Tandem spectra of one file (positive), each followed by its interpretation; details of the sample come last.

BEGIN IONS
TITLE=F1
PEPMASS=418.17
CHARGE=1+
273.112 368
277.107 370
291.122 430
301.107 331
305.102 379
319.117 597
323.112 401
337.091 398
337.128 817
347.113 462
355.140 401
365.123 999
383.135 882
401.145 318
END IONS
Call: Not annotated. It comes off at 220 s.

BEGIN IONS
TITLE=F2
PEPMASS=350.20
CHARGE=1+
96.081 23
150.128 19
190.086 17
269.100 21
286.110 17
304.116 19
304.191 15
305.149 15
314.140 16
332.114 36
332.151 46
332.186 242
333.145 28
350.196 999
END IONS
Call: Low-mass fragments fit 150.128 C10H16N+, 96.081 C6H10N+. It comes off at 222 s.

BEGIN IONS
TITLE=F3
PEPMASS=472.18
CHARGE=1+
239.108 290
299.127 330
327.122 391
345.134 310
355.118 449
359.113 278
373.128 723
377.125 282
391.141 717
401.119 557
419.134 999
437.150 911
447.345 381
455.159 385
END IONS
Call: No annotation. It comes off at 221 s.

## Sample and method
Source given for the study: environmental samples
MS platform: Q Exactive
Preparation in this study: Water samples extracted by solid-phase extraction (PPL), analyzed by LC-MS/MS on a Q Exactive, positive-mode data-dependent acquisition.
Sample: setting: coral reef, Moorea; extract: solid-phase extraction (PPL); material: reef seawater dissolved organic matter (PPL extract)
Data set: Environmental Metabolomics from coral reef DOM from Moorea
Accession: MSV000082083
